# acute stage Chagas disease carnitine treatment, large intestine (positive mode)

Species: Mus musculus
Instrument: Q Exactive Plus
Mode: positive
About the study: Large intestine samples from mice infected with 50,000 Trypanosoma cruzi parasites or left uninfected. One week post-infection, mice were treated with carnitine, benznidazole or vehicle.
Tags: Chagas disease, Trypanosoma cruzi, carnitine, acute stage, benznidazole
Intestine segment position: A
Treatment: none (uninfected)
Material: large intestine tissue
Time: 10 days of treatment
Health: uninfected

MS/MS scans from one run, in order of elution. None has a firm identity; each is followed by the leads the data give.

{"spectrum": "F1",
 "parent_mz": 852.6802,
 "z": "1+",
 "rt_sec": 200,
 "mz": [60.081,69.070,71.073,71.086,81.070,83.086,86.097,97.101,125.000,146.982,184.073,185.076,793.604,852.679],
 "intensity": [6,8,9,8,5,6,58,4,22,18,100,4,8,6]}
A weak lead: PC O-42:4, C50H94NO7P, [M+H]+.
Annotated peaks: 852.679 = C50H95NO7P+ (precursor); 184.073 = C5H15NO4P+; 125.000 = C2H6O4P+; 97.101 = C7H13+; 86.097 = C5H12N+; 83.086 = C6H11+; 81.070 = C6H9+; 71.086 = C5H11+; 69.070 = C5H9+; 60.081 = C3H10N+

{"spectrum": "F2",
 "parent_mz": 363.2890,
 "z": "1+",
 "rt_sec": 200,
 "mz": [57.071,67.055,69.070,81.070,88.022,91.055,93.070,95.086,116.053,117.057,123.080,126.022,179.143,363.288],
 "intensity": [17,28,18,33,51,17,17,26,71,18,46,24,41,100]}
Composition C23H39O3+; not identified further. A better scan would help confirm this.
Chance of each structure for C23H38O3 [M+H]+: methyl 11-(3,4-dimethyl-5-pentylfuran-2-yl)undec-10-enoate, CCCCCc1oc(C=CCCCCCCCCC(=O)OC)c(C)c1C, p=0.26; other, p=0.74
Annotated peaks: 363.288 = C23H39O3+ (precursor); 179.143 = C12H19O+; 123.080 = C8H11O+; 95.086 = C7H11+; 93.070 = C7H9+; 91.055 = C7H7+; 81.070 = C6H9+; 69.070 = C5H9+; 67.055 = C5H7+; 57.071 = C4H9+

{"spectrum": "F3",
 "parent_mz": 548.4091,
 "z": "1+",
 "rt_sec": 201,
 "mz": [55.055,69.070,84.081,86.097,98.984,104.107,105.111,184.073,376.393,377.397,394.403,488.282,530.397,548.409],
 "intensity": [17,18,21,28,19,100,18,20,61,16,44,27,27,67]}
Likely formula C29H58NO6P ([M+H]+, ion C29H59NO6P+). Likely class: Glycerophospholipids.
Annotated peaks: 548.409 = C29H59NO6P+ (precursor); 530.397 = C29H57NO5P+ (H2O lost); 394.403 = C26H52NO+; 376.393 = C26H50N+; 184.073 = C5H15NO4P+; 104.107 = C5H14NO+; 98.984 = H4O4P+; 86.097 = C5H12N+; 84.081 = C5H10N+; 69.070 = C5H9+; 55.055 = C4H7+
